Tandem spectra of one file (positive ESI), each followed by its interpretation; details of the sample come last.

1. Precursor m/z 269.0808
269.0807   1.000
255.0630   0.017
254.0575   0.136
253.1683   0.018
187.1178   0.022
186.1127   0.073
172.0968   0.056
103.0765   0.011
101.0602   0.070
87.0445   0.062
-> C16H13O4+; most likely C16H12O4 as [M+H]+. No structure assigned. Eluted at 2.8 min.

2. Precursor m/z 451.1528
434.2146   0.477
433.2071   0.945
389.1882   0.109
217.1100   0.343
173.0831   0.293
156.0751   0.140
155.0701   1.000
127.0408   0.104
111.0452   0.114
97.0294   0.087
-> Tentatively HhAntag, COc1cc(OC)cc(C(=O)Nc2ccc(Cl)c(-c3nc4ccc(N(C)C)cc4[nH]3)c2)c1 (C24H23ClN4O3, [M+H]+). Eluted at 2.8 min.

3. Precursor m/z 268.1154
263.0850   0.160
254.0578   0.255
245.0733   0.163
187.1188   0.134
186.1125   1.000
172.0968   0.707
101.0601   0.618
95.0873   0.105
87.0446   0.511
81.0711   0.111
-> Best ion formula, uncertain: C11H19NNaO5+. Another ion of the same compound would help confirm this. Eluted at 2.8 min.
Assigned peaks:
- 186.1125 C9H16NO3+ (C2H3NaO2 lost)
- 172.0968 C8H14NO3+ (C3H5NaO2 lost)
- 101.0601 C5H9O2+ (C6H10NNaO3 lost)
- 87.0446 C4H7O2+ (C7H12NNaO3 lost)
- 81.0711 C6H9+ (C5H10NNaO5 lost)

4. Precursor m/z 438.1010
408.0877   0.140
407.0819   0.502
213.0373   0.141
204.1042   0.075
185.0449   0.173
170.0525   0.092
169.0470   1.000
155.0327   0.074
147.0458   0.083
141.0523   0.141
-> C17H21NNaO11+; most likely C17H21NO11 as [M+Na]+. No structure assigned. Another ion of the same compound would help confirm this. Eluted at 2.8 min.
Assigned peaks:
- 407.0819 C16H18NNaO10+•
- 213.0373 C7H10NaO6+
- 185.0449 C8H9O5+
- 169.0470 C6H10NaO4+
- 155.0327 C5H8NaO4+
- 141.0523 C5H10NaO3+

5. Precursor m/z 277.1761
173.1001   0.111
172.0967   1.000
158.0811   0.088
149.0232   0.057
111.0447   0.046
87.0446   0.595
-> Best ion formula, uncertain: C12H25N2O5+. Eluted at 2.9 min.
Assigned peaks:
- 172.0967 C8H14NO3+ (C4H11NO2 lost)
- 158.0811 C7H12NO3+ (C5H13NO2 lost)
- 149.0232 C8H5O3+ (C4H20N2O2 lost)
- 111.0447 C6H7O2+ (C6H18N2O3 lost)
- 87.0446 C4H7O2+ (C8H18N2O3 lost)

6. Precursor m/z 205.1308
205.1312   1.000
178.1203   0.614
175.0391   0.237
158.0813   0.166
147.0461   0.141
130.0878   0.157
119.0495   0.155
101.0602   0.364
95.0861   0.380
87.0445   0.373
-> Composition C10H18N2NaO+; not identified further. This scan alone may not settle the call. Eluted at 2.9 min.

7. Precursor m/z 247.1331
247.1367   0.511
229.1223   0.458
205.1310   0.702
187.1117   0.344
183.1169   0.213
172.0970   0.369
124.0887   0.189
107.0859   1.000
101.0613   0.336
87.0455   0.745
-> Precursor loses H2O to 229.1223, C2H4O2 to 187.1117, CH2O2 + H2O to 183.1169. Low-mass fragments fit 107.0859 C8H11+. No formula scored well. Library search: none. Eluted at 2.9 min.

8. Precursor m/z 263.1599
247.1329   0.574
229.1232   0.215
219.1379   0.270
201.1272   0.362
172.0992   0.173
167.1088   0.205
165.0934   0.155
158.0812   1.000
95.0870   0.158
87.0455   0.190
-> Best ion formula, uncertain: C11H23N2O5+. This scan alone may not settle the call. Much of the strong signal is not assigned to this ion. Eluted at 2.9 min.

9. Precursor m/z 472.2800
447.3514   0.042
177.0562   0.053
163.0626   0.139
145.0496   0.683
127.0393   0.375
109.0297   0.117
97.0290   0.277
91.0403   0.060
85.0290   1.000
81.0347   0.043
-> Low-mass fragments fit 127.0393 C6H7O3+, 97.0290 C5H5O2+, 85.0290 C4H5O2+. Candidate ion formulas, none certain: C22H44NNaO6P+ 0.32. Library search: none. Eluted at 2.9 min.

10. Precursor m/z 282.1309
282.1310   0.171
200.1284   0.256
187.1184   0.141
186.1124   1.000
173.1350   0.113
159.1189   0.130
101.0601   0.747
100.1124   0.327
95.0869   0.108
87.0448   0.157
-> Best ion formula, uncertain: C12H21NNaO5+. Another ion of the same compound would help confirm this. Eluted at 2.9 min.
Assigned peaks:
- 282.1310 precursor
- 200.1284 C10H18NO3+ (C2H3NaO2 lost)
- 186.1124 C9H16NO3+ (C3H5NaO2 lost)
- 101.0601 C5H9O2+ (C7H12NNaO3 lost)
- 100.1124 C6H14N+ (C6H7NaO5 lost)
- 87.0448 C4H7O2+ (C8H14NNaO3 lost)

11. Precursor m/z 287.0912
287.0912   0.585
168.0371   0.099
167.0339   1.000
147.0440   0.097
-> Tentatively Sakuranetin, COc1cc(O)c2c(c1)OC(c1ccc(O)cc1)CC2=O or a related isomer (C16H14O5, [M+H]+). Class: Flavonoids. Eluted at 2.9 min.
Chance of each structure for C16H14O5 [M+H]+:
- Sakuranetin, COc1cc(O)c2c(c1)OC(c1ccc(O)cc1)CC2=O 0.36
- Helichrysetin, COc1cc(O)cc(O)c1C(=O)C=Cc1ccc(O)cc1 0.10
- COc1cc(O)cc2c1C(=O)CC(c1ccc(O)cc1)O2 0.08
- Poriol, Cc1c(O)cc2c(c1O)C(=O)CC(c1ccc(O)cc1)O2 0.05
- something else 0.41
Assigned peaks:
- 287.0912 precursor
- 167.0339 C8H7O4+ (C8H8O lost)
- 147.0440 C9H7O2+ (C7H8O3 lost)

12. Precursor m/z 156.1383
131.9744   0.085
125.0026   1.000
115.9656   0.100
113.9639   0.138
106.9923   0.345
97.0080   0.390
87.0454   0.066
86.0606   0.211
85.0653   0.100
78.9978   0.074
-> Composition C9H18NO+; not identified further. May be an in-source fragment. Eluted at 2.9 min.

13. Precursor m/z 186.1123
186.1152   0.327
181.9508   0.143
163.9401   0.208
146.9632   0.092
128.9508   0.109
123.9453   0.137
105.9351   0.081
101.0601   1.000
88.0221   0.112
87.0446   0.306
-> Best ion formula, uncertain: C9H16NO3+. Eluted at 3.0 min.
Assigned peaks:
- 186.1152 precursor
- 101.0601 C5H9O2+ (C4H7NO lost)
- 87.0446 C4H7O2+ (C5H9NO lost)

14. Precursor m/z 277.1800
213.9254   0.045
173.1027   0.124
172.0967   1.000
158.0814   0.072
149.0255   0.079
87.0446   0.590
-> Low-mass fragments fit 87.0446 C4H7O2+. No formula scored well. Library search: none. Eluted at 3.0 min.

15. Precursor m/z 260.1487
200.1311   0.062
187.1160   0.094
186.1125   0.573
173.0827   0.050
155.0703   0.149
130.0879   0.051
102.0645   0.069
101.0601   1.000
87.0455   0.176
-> Best ion formula, uncertain: C12H22NO5+. Another ion of the same compound would help confirm this. Eluted at 3.0 min.
Assigned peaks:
- 186.1125 C9H16NO3+ (C3H6O2 lost)
- 155.0703 C8H11O3+ (C4H11NO2 lost)
- 101.0601 C5H9O2+ (C7H13NO3 lost)

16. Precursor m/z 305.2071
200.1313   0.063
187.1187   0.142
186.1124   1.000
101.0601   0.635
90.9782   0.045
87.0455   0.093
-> Candidate ion formulas, none certain: C14H29N2O5+ 0.58. The first would be C14H28N2O5 as [M+H]+. If C14H29N2O5+: assigned ions: 186.1124 C9H16NO3+, 101.0601 C5H9O2+. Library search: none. Eluted at 3.0 min.

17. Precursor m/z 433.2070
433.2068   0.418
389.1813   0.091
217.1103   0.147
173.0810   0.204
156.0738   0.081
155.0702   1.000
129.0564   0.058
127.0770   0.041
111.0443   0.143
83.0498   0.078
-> Tentatively 1,4,7,14,17,20-hexaoxacyclohexacosane-8,13,21,26-tetrone, O=C1CCCCC(=O)OCCOCCOC(=O)CCCCC(=O)OCCOCCO1 (C20H32O10, [M+H]+). Class: Carboxylic acids and derivatives. Eluted at 3.0 min.
Chance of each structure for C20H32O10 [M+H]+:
- 1,4,7,14,17,20-hexaoxacyclohexacosane-8,13,21,26-tetrone, O=C1CCCCC(=O)OCCOCCOC(=O)CCCCC(=O)OCCOCCO1 0.67
- something else 0.33
Assigned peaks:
- 433.2068 precursor
- 389.1813 C18H29O9+ (C2H4O lost)
- 173.0810 C8H13O4+
- 155.0702 C8H11O3+
- 111.0443 C6H7O2+
- 83.0498 C5H7O+

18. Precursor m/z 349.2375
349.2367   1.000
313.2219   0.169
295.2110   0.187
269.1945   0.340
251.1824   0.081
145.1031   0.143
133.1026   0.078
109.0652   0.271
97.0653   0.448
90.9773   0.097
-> Composition C21H33O4+; not identified further. This scan alone may not settle the call. Eluted at 3.0 min.

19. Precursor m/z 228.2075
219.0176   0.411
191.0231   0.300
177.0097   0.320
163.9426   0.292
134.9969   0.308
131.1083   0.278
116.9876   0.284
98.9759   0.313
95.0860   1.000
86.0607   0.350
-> Best ion formula, uncertain: C12H26N3O+. This scan alone may not settle the call. Much of the strong signal is not assigned to this ion. Eluted at 3.1 min.

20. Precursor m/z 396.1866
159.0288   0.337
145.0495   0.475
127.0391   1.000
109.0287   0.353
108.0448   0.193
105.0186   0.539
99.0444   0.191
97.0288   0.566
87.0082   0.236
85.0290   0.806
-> C16H30NO10+; most likely C16H26O10 as [M+NH4]+. No structure assigned. Eluted at 3.1 min.
Chance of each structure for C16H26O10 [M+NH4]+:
- CCCCCCC(=O)OC1OC(COC(=O)CC(=O)O)C(O)C(O)C1O (in silico) 0.15
- something else 0.85
Assigned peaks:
- 159.0288 C6H7O5+
- 145.0495 C6H9O4+
- 127.0391 C6H7O3+
- 109.0287 C6H5O2+
- 105.0186 C3H5O4+
- 99.0444 C5H7O2+
- 97.0288 C5H5O2+
- 87.0082 C3H3O3+
- 85.0290 C4H5O2+

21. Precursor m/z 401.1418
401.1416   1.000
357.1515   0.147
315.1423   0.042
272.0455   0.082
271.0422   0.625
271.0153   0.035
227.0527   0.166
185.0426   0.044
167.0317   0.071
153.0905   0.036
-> C16H26NaO10+; most likely C16H26O10 as [M+Na]+. No structure assigned. Another ion of the same compound would help confirm this. Eluted at 3.2 min.
Assigned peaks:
- 401.1416 precursor
- 357.1515 C15H26NaO8+ (CO2 lost)
- 315.1423 C13H24NaO7+ (C3H2O3 lost)
- 271.0422 C9H12NaO8+ (C7H14O2 lost)
- 227.0527 C8H12NaO6+ (C8H14O4 lost)
- 185.0426 C6H10NaO5+
- 167.0317 C6H8NaO4+
- 153.0905 C9H13O2+

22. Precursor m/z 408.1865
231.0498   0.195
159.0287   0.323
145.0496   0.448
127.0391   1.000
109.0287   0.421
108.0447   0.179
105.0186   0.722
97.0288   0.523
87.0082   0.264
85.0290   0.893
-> C17H30NO10+; most likely C17H26O10 as [M+NH4]+. No structure assigned. Eluted at 3.2 min.
Assigned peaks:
- 231.0498 C9H11O7+ (C8H19NO3 lost)
- 159.0287 C6H7O5+
- 145.0496 C6H9O4+
- 127.0391 C6H7O3+
- 109.0287 C6H5O2+
- 105.0186 C3H5O4+
- 97.0288 C5H5O2+
- 87.0082 C3H3O3+
- 85.0290 C4H5O2+

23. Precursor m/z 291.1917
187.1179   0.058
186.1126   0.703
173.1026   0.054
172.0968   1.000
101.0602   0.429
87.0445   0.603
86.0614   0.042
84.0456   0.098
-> Candidate ion formulas, none certain: C13H27N2O5+ 0.69. The first would be C13H26N2O5 as [M+H]+. If C13H27N2O5+: peaks explained: 186.1126 C9H16NO3+, 172.0968 C8H14NO3+, 101.0602 C5H9O2+, 87.0445 C4H7O2+, 84.0456 C4H6NO+. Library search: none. Eluted at 3.2 min.

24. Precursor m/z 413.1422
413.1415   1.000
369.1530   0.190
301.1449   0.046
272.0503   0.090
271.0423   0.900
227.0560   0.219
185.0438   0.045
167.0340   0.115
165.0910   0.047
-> Best ion formula, uncertain: C17H26NaO10+. This scan alone may not settle the call. Eluted at 3.2 min.
Assigned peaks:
- 413.1415 precursor
- 369.1530 C16H26NaO8+ (CO2 lost)
- 271.0423 C9H12NaO8+ (C8H14O2 lost)
- 227.0560 C10H11O6+ (C7H15NaO4 lost)
- 167.0340 C8H7O4+
- 165.0910 C10H13O2+

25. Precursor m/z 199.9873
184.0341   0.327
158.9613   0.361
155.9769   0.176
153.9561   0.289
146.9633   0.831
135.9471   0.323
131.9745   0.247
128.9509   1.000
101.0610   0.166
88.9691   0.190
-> Likely inorganic or metal-containing ion. Eluted at 3.3 min.

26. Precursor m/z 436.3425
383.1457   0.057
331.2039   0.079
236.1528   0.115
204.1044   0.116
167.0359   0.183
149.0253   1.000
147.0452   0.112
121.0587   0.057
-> Best ion formula, uncertain: C26H46NO4+. Eluted at 3.3 min.

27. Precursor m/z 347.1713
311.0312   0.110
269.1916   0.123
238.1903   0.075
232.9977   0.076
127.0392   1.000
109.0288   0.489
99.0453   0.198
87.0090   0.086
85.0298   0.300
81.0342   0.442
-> Low-mass fragments fit 127.0392 C6H7O3+, 109.0288 C6H5O2+, 81.0342 C5H5O+. Candidate ion formulas, none certain: C17H23N4O4+ 0.09. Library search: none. Eluted at 3.3 min.

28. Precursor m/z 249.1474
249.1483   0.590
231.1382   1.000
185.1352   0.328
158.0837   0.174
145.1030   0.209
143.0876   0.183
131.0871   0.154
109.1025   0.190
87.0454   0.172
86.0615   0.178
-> Best ion formula, uncertain: C15H21O3+. This scan alone may not settle the call. Eluted at 3.3 min.

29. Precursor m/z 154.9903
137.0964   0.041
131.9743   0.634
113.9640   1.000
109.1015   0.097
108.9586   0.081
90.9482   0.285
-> Reads as iron adduct ion (FeC4H7N2O+). Eluted at 3.3 min.

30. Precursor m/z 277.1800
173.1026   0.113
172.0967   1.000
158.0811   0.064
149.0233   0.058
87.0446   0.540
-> Best ion formula, uncertain: C17H25O3+. Another ion of the same compound would help confirm this. Much of the strong signal is not assigned to this ion. Eluted at 3.4 min.

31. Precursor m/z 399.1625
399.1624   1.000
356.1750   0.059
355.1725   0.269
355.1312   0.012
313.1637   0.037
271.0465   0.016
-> Best ion formula, uncertain: C17H28NaO9+. Eluted at 3.4 min.
Assigned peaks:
- 399.1624 precursor
- 355.1725 C16H28NaO7+ (CO2 lost)
- 313.1637 C14H26NaO6+ (C3H2O3 lost)

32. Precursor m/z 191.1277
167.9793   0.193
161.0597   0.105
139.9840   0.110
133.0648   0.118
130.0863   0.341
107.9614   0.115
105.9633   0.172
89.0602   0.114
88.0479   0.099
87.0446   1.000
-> C9H19O4+; most likely C9H18O4 as [M+H]+. No structure assigned. Eluted at 3.4 min.

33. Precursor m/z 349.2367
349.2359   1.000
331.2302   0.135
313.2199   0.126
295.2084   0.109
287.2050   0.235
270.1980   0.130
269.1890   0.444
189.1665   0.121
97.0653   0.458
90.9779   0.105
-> Low-mass fragments fit 97.0653 C6H9O+. No formula scored well. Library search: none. Eluted at 3.4 min.

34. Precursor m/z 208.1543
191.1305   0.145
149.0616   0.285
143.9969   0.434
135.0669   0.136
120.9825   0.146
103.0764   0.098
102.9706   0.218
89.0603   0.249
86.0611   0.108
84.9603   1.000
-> Best ion formula, uncertain: C9H22NO4+. Another ion of the same compound would help confirm this. Much of the strong signal is not assigned to this ion. Eluted at 3.4 min.

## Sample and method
Species: Zea mays
Acquired on: Q-Exactive
Study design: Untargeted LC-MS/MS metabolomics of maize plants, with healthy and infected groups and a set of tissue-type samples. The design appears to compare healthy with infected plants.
Method: Q-Exactive LC-MS/MS
Project: 3D-Maize I
